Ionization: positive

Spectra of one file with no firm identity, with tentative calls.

{"Title": 1, "PrecMz": 247.0923, "RetentionTimeS": 357, "CollisionEnergy": 30, "peaks": [[84.0808, 12.0, "C5H10N+ (C4H5NO6 lost)"], [86.0601, 31.9, "C4H8NO+ (C5H7NO5 lost)"], [88.0394, 30.9, "C3H6NO2+ (C6H9NO4 lost)"], [132.0655, 100.0, "C5H10NO3+ (C4H5NO3 lost)"], [159.0764, 12.1, "C6H11N2O3+ (C3H4O3 lost)"], [160.0800, 17.5], [187.0713, 19.0, "C7H11N2O4+ (C2H4O2 lost)"], [212.0552, 31.4, "C9H10NO5+ (H2O + NH3 lost)"], [229.0819, 15.0, "C9H13N2O5+ (H2O lost)"], [247.0926, 69.1, "C9H15N2O6+ precursor"]]}
Result: [M+H]+ of C9H14N2O6; a weak lead is NC(CC(=O)O)C(=O)N1CC(O)CC1C(=O)O or something close to it. Class: Carboxylic acids and derivatives.
Structure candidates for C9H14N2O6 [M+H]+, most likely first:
- 57% NC(CC(=O)O)C(=O)N1CC(O)CC1C(=O)O
- 43% other

{"Title": 2, "PrecMz": 338.1822, "RetentionTimeS": 358, "CollisionEnergy": 30, "peaks": [[60.0557, 6.2], [70.0651, 13.7, "C4H8N+"], [85.0284, 10.5, "C4H5O2+"], [103.0389, 16.0, "C4H7O3+"], [116.0706, 6.9, "C5H10NO2+"], [136.0756, 37.8, "C8H10NO+"], [158.0922, 6.2, "C6H12N3O2+ (C9H12N2O2 lost)"], [162.1124, 6.6, "C7H16NO3+ (C8H8N4O lost)"], [175.1188, 22.8, "C6H15N4O2+ (C9H9NO2 lost)"], [338.1820, 100.0, "C15H24N5O4+ precursor"]]}
Result: [M+H]+ of C15H23N5O4; probably Kyotorphin, N=C(N)NCCCC(NC(=O)C(N)Cc1ccc(O)cc1)C(=O)O or a near isomer. Class: Carboxylic acids and derivatives.
Structure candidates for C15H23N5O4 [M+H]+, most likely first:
- 79% Kyotorphin, N=C(N)NCCCC(NC(=O)C(N)Cc1ccc(O)cc1)C(=O)O
- 21% other

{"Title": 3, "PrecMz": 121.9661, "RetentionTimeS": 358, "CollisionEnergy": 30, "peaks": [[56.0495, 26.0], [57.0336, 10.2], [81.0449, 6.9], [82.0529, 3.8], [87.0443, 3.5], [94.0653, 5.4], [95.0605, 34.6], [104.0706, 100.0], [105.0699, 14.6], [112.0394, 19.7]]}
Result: No confident formula. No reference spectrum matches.

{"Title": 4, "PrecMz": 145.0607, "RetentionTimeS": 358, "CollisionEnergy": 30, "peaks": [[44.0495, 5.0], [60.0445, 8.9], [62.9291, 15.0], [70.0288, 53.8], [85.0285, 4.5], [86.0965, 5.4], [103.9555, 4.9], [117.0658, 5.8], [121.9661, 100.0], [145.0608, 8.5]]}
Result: Composition C5H9N2O3+; not identified further. May be an in-source fragment.

{"Title": 5, "PrecMz": 255.1337, "RetentionTimeS": 358, "CollisionEnergy": 30, "peaks": [[84.0444, 15.1, "C4H6NO+ (C8H13NO3 lost)"], [84.0808, 84.1, "C5H10N+ (C7H9NO4 lost)"], [110.0712, 36.7], [123.0552, 16.9, "C6H7N2O+ (C6H12O3 lost)"], [123.0916, 26.6, "C7H11N2+ (C5H8O4 lost)"], [126.0218, 23.1], [126.0549, 31.1, "C6H8NO2+ (C6H11NO2 lost)"], [130.0862, 30.2, "C6H12NO2+ (C6H7NO2 lost)"], [210.1124, 23.8, "C11H16NO3+ (CH3NO lost)"], [255.1334, 100.0, "C12H19N2O4+ precursor"]]}
Result: Ion C12H19N2O4+, likely [M+H]+ of C12H18N2O4; structure open.
Structure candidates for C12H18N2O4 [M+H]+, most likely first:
- 30% Pyridosine, Cc1cc(=O)c(O)cn1CCCCC(N)C(=O)O
- 7% Cc1c(O)c(=O)ccn1CCCCC(N)C(=O)O
- 6% NC(CCCC[n+]1cc([O-])cc(CO)c1)C(=O)O
- 3% Furosine, NC(CCCCNCC(=O)c1ccco1)C(=O)O
- 3% Cc1cc(O)cc(=O)n1CCCCC(N)C(=O)O (in silico)
- 51% other

{"Title": 6, "PrecMz": 340.1115, "RetentionTimeS": 358, "CollisionEnergy": 30, "peaks": [[70.0652, 14.7, "C4H8N+"], [124.0756, 6.0, "C7H10NO+"], [142.0861, 7.5, "C7H12NO2+ (C5H7N2NaO5 lost)"], [207.1489, 4.0], [211.0689, 38.6, "C7H12N2NaO4+ (C5H7NO3 lost)"], [226.8537, 12.0], [265.0792, 4.6, "C10H14N2NaO5+ (C2H5NO2 lost)"], [281.1500, 5.3], [323.0857, 4.7, "C12H16N2NaO7+ (NH3 lost)"], [340.1117, 100.0, "C12H19N3NaO7+ precursor"]]}
Result: Tentative composition C12H19N3NaO7+.

{"Title": 7, "PrecMz": 191.0661, "RetentionTimeS": 358, "CollisionEnergy": 30, "peaks": [[60.0808, 9.9, "C3H10N+ (C3HNO5 lost)"], [70.0288, 88.2, "C3H4NO+ (C3H7NO4 lost)"], [74.0237, 54.1, "C2H4NO2+ (C4H7NO3 lost)"], [76.0394, 100.0, "C2H6NO2+ (C4H5NO3 lost)"], [84.0808, 28.8, "C5H10N+ (CHNO5 lost)"], [85.0842, 15.9], [88.0394, 12.2, "C3H6NO2+ (C3H5NO3 lost)"], [132.0905, 13.5], [145.0607, 93.7, "C5H9N2O3+ (CH2O2 lost)"], [191.0662, 97.2, "C6H11N2O5+ precursor"]]}
Result: Tentatively H-ASP(GLY-OH)-OH, NC(CC(=O)NCC(=O)O)C(=O)O (C6H10N2O5, [M+H]+).
Structure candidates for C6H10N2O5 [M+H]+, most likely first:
- 54% H-ASP(GLY-OH)-OH, NC(CC(=O)NCC(=O)O)C(=O)O
- 8% NC(CC(=O)O)C(=O)NCC(=O)O
- 38% other

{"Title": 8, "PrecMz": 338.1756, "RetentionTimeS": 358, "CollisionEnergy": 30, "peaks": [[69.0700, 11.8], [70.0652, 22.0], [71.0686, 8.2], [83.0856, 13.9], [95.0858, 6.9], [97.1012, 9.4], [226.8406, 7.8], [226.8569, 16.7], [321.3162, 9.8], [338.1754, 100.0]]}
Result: Ion C12H25N4O7+, likely [M+H]+ of C12H24N4O7; structure open. The selected precursor is its M+1 isotope peak.

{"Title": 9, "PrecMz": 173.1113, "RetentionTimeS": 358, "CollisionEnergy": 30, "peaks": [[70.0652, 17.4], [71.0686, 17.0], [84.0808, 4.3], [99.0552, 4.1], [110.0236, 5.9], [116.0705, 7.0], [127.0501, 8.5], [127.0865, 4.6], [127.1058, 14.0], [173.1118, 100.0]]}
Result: Tentative composition C7H14N3O2+. The selected precursor is its M+1 isotope peak.

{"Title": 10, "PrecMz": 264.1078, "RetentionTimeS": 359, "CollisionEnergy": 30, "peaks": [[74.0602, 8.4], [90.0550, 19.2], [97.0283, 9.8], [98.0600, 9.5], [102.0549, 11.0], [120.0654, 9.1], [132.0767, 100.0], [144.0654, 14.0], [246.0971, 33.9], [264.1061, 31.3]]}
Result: Losses from the precursor: H2O to 246.0971, C6H10O5 to 102.0549. Fragments with one fitting formula: 144.0654 C6H10NO3+, 120.0654 C4H10NO3+, 102.0549 C4H8NO2+, 98.0600 C5H8NO+, 97.0283 C5H5O2+, 90.0550 C3H8NO2+, 74.0602 C3H8NO+. No confident formula. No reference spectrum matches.

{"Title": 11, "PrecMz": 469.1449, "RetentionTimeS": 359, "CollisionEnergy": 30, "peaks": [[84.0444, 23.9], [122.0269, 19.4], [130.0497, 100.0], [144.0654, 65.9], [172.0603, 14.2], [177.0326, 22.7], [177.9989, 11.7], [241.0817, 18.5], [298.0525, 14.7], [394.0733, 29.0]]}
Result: Fragments with one fitting formula: 172.0603 C7H10NO4+, 144.0654 C6H10NO3+, 130.0497 C5H8NO3+, 84.0444 C4H6NO+. Possible markers: 84.0444 (glutamate or glutamine fragment). No confident formula. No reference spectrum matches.

{"Title": 12, "PrecMz": 337.1602, "RetentionTimeS": 359, "CollisionEnergy": 30, "peaks": [[60.0557, 21.0], [70.0652, 100.0, "C4H8N+"], [112.0757, 30.6, "C6H10NO+"], [112.0869, 27.9], [114.0550, 25.8, "C5H8NO2+"], [114.1025, 32.3], [130.0975, 20.3], [175.1192, 25.5], [253.1182, 67.8, "C12H17N2O4+ (CH8O4 lost)"], [319.1492, 52.8, "C13H23N2O7+ (H2O lost)"]]}
Result: Ion C13H25N2O8+, likely [M+H]+ of C13H24N2O8; structure open.
Structure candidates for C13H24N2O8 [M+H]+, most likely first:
- 17% CC(=O)NC(CCCNCC(=O)C(O)C(O)C(O)CO)C(=O)O (in silico)
- 83% other

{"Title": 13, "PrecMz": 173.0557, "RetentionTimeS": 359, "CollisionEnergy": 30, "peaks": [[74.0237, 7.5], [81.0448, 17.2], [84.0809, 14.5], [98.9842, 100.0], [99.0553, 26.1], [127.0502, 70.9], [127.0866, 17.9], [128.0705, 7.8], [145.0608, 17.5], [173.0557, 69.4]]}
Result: Composition C6H9N2O4+; not identified further.

{"Title": 14, "PrecMz": 252.1075, "RetentionTimeS": 359, "CollisionEnergy": 30, "peaks": [[84.0445, 20.4, "C4H6NO+ (C5H12O6 lost)"], [98.0601, 7.2, "C5H8NO+ (C4H10O6 lost)"], [114.0549, 9.3, "C5H8NO2+ (C4H10O5 lost)"], [130.0498, 15.5, "C5H8NO3+ (C4H10O4 lost)"], [188.0916, 7.9, "C8H14NO4+ (CH2O2 + H2O lost)"], [206.1022, 29.3, "C8H16NO5+ (CH2O2 lost)"], [216.0865, 10.7, "C9H14NO5+ (2 H2O lost)"], [217.0902, 7.0], [234.0971, 8.2, "C9H16NO6+ (H2O lost)"], [252.1077, 100.0, "C9H18NO7+ precursor"]]}
Result: Tentatively O=C(O)CCC(NCC(O)C(O)CO)C(=O)O (C9H17NO7, [M+H]+).
Structure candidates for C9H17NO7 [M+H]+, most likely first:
- 60% O=C(O)CCC(NCC(O)C(O)CO)C(=O)O
- 40% other

{"Title": 15, "PrecMz": 305.1347, "RetentionTimeS": 359, "CollisionEnergy": 30, "peaks": [[70.0652, 3.3], [88.0394, 3.7], [130.0498, 5.6, "C5H8NO3+ (C7H13NO4 lost)"], [140.0705, 2.5], [142.0862, 2.4], [186.0760, 100.0, "C8H12NO4+ (C4H9NO3 lost)"], [211.1077, 8.9, "C10H15N2O3+ (C2H6O4 lost)"], [241.1181, 2.4], [269.1134, 10.0, "C12H17N2O5+ (2 H2O lost)"], [305.1347, 60.2, "C12H21N2O7+ precursor"]]}
Result: Ion C12H21N2O7+, likely [M+H]+ of C12H20N2O7; structure open.

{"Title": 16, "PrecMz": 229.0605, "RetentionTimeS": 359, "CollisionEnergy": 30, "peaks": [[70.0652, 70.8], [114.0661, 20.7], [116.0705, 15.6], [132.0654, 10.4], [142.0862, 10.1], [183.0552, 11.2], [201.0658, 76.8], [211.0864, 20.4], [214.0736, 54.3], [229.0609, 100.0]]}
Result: Ion C12H9N2O3+, likely [M+H]+ of C12H8N2O3; structure open.

{"Title": 17, "PrecMz": 259.1399, "RetentionTimeS": 359, "CollisionEnergy": 30, "peaks": [[70.0652, 31.6, "C4H8N+ (C6H11N3O4 lost)"], [81.0448, 20.8, "C4H5N2+ (C6H14N2O4 lost)"], [116.0705, 12.9, "C5H10NO2+ (C5H9N3O2 lost)"], [127.0501, 88.6, "C5H7N2O2+ (C5H12N2O2 lost)"], [144.0767, 31.7, "C5H10N3O2+ (C5H9NO2 lost)"], [185.0708, 15.2], [211.0711, 8.7], [213.0657, 39.7], [231.0763, 100.0], [259.1402, 65.5, "C10H19N4O4+ precursor"]]}
Result: Ion C10H19N4O4+, likely [M+H]+ of C10H18N4O4; structure open.
Structure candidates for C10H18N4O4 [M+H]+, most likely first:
- 10% CC1(CO)NC(=NCCCC(N)C(=O)O)NC1=O
- 5% NC(CCCN=C1NC(=O)C(CCO)N1)C(=O)O
- 85% other

{"Title": 18, "PrecMz": 114.0549, "RetentionTimeS": 359, "CollisionEnergy": 30, "peaks": [[44.0495, 100.0, "C2H6N+ (C3H2O2 lost)"], [68.0495, 6.2, "C4H6N+ (CH2O2 lost)"], [72.0444, 3.8], [86.0714, 41.6]]}
Result: Ion C5H8NO2+, likely [M+H]+ of C5H7NO2; structure open. Class: Carboxylic acids and derivatives.
Structure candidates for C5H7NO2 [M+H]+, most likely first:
- 12% Propargylglycine, C#CCC(N)C(=O)O
- 12% 2,5-Dihydro-1H-pyrrole-2-carboxylic acid, O=C(O)C1C=CCN1
- 8% Acetic acid, 2-(prop-2-ynylamino)-, C#CCNCC(=O)O
- 68% other

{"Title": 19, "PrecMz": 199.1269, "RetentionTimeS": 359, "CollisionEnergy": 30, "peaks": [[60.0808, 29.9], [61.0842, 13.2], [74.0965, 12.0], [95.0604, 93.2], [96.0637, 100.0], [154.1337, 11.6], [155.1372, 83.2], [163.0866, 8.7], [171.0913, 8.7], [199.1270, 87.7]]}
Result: Composition C9H16N3O2+; not identified further. The selected precursor is its M+1 isotope peak.

{"Title": 20, "PrecMz": 235.0923, "RetentionTimeS": 359, "CollisionEnergy": 30, "peaks": [[70.0288, 44.3, "C3H4NO+ (C5H11NO5 lost)"], [74.0238, 33.6, "C2H4NO2+ (C6H11NO4 lost)"], [74.0601, 57.2, "C3H8NO+ (C5H7NO5 lost)"], [98.0601, 18.3, "C5H8NO+ (C3H7NO5 lost)"], [102.0550, 37.9, "C4H8NO2+ (C4H7NO4 lost)"], [120.0655, 60.7, "C4H10NO3+ (C4H5NO3 lost)"], [144.0655, 75.9, "C6H10NO3+ (C2H5NO3 lost)"], [189.0867, 17.7, "C7H13N2O4+ (CH2O2 lost)"], [217.0816, 100.0, "C8H13N2O5+ (H2O lost)"], [235.0926, 59.3, "C8H15N2O6+ precursor"]]}
Result: [M+H]+ of C8H14N2O6; a weak lead is beta-aspartyl-threonine, CC(O)C(NC(=O)CC(N)C(=O)O)C(=O)O or something close to it.
Structure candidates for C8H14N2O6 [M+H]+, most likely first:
- 38% beta-aspartyl-threonine, CC(O)C(NC(=O)CC(N)C(=O)O)C(=O)O
- 9% aspartylthreonine, CC(O)C(NC(=O)C(N)CC(=O)O)C(=O)O
- 53% other

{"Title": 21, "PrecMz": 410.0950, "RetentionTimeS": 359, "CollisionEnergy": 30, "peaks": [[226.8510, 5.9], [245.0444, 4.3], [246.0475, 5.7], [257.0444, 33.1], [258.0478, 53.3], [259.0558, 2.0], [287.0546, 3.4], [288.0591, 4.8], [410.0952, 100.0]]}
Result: Composition C22H17O8+; not identified further. The selected precursor is its M+1 isotope peak.

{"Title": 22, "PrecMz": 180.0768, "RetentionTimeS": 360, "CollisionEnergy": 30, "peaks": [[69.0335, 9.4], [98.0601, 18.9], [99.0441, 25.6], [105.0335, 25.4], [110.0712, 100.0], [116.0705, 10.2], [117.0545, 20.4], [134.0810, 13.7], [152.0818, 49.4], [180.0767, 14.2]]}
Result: Losses from the precursor: CO to 152.0818. Candidate ion formulas, none certain: C8H10N3O2+, score 0.53. Top candidate: [M+H]+ of C8H9N3O2. If C8H10N3O2+: assigned ions: 152.0818 C7H10N3O+, 110.0712 C5H8N3+, 105.0335 C7H5O+, 99.0441 C5H7O2+, 98.0601 C5H8NO+, 69.0335 C4H5O+. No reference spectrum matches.

{"Title": 23, "PrecMz": 174.0763, "RetentionTimeS": 360, "CollisionEnergy": 30, "peaks": [[60.0557, 8.9], [70.0652, 70.2, "C4H8N+ (C3H4O4 lost)"], [71.0492, 18.3, "C4H7O+ (C3H5NO3 lost)"], [82.0652, 16.3, "C5H8N+ (C2H4O4 lost)"], [84.0809, 12.9, "C5H10N+ (C2H2O4 lost)"], [85.0649, 7.7, "C5H9O+ (C2H3NO3 lost)"], [100.0757, 10.7, "C5H10NO+ (C2H2O3 lost)"], [114.0549, 97.0, "C5H8NO2+ (C2H4O2 lost)"], [128.0706, 100.0, "C6H10NO2+ (CH2O2 lost)"], [174.0765, 56.3, "C7H12NO4+ precursor"]]}
Result: Ion C7H12NO4+, likely [M+H]+ of C7H11NO4; structure open.

{"Title": 24, "PrecMz": 530.2073, "RetentionTimeS": 360, "CollisionEnergy": 30, "peaks": [[84.0444, 29.7, "C4H6NO+"], [126.0549, 82.3, "C6H8NO2+"], [138.0549, 31.2, "C7H8NO2+"], [144.0655, 26.5, "C6H10NO3+"], [168.0655, 9.5, "C8H10NO3+"], [186.0760, 28.0, "C8H12NO4+"], [204.0865, 100.0, "C8H14NO5+"], [350.1442, 14.7, "C14H24NO9+ (C6H12O6 lost)"], [384.1502, 22.7, "C14H26NO11+ (C6H10O4 lost)"], [530.2084, 8.7, "C20H36NO15+ precursor"]]}
Result: Ion C20H36NO15+, likely [M+H]+ of C20H35NO15; structure open. Class: Organooxygen compounds.
Structure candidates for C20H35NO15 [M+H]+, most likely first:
- 21% Glycan A-Trisaccharide, CC(=O)NC1C(OC2C(O)C(CO)OC(O)C2OC2OC(C)C(O)C(O)C2O)OC(CO)C(O)C1O
- 10% globo-H, CC(=O)NC1C(O)OC(CO)C(O)C1OC1OC(CO)C(O)C(O)C1OC1OC(C)C(O)C(O)C1O
- 5% Glycan Le-X Trisaccharide, CC(=O)NC1C(O)OC(CO)C(OC2OC(CO)C(O)C(O)C2O)C1OC1OC(C)C(O)C(O)C1O
- 4% Glycan Le-A Trisaccharide, CC(=O)NC1C(O)OC(CO)C(OC2OC(C)C(O)C(O)C2O)C1OC1OC(CO)C(O)C(O)C1O
- 60% other

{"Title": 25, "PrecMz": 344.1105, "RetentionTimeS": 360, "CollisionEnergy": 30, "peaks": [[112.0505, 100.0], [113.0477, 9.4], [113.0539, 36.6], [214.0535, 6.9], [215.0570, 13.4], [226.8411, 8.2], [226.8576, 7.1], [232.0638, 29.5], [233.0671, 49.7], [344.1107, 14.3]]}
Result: Ion C13H19N4O5S+, likely [M+H]+ of C13H18N4O5S; structure open. The selected precursor is its M+1 isotope peak.

{"Title": 26, "PrecMz": 259.0921, "RetentionTimeS": 360, "CollisionEnergy": 30, "peaks": [[70.0652, 17.7, "C4H8N+ (C6H7NO6 lost)"], [81.0448, 23.8, "C4H5N2+ (C6H10O6 lost)"], [116.0706, 7.0, "C5H10NO2+ (C5H5NO4 lost)"], [127.0502, 100.0, "C5H7N2O2+ (C5H8O4 lost)"], [144.0768, 11.3], [211.0713, 7.7, "C9H11N2O4+ (CH4O2 lost)"], [213.0659, 12.1], [226.8533, 5.2], [231.0764, 24.7], [259.0929, 17.3, "C10H15N2O6+ precursor"]]}
Result: Composition C10H15N2O6+; not identified further. This scan alone may not settle the call.

{"Title": 27, "PrecMz": 375.1185, "RetentionTimeS": 360, "CollisionEnergy": 30, "peaks": [[58.0651, 2.1], [84.0808, 3.5], [100.0756, 16.4, "C5H10NO+"], [117.1021, 16.1], [127.0865, 2.6], [169.0970, 5.7, "C8H13N2O2+"], [199.0864, 100.0, "C12H11N2O+ (C6H8O6 lost)"], [226.8489, 4.8], [228.1705, 2.4], [375.1186, 44.7, "C18H19N2O7+ precursor"]]}
Result: [M+H]+ of C18H18N2O7; a weak lead is Cc1nccc2c1[nH]c1cc(OC3OC(C(=O)O)C(O)C(O)C3O)ccc12 or something close to it.
Structure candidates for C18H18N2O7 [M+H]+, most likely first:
- 47% Cc1nccc2c1[nH]c1cc(OC3OC(C(=O)O)C(O)C(O)C3O)ccc12
- 53% other

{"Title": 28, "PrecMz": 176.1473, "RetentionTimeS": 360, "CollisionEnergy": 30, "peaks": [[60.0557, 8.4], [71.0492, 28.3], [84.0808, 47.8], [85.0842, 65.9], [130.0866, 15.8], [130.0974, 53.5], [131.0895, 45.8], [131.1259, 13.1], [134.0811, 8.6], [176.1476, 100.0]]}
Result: Composition C8H19N2O2+; not identified further. The selected precursor is its M+1 isotope peak.

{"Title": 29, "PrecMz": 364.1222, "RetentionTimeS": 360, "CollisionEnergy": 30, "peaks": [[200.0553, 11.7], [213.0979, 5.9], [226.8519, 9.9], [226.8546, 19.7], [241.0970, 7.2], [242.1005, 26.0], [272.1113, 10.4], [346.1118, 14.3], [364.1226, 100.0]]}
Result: Tentative composition C17H19N2O7+. The selected precursor is its M+1 isotope peak.

{"Title": 30, "PrecMz": 387.1872, "RetentionTimeS": 360, "CollisionEnergy": 30, "peaks": [[84.0445, 20.1, "C4H6NO+"], [84.0808, 86.3, "C5H10N+"], [130.0498, 6.7, "C5H8NO3+"], [130.0862, 6.5, "C6H12NO2+"], [184.0732, 9.6, "C9H12O4+•"], [213.1232, 5.8, "C10H17N2O3+ (C6H10N2O4 lost)"], [226.8497, 5.5], [306.1447, 5.4, "C15H20N3O4+ (CH7NO3 lost)"], [324.1554, 12.8, "C15H22N3O5+ (CH5NO2 lost)"], [387.1874, 100.0, "C16H27N4O7+ precursor"]]}
Result: Tentative composition C16H27N4O7+.
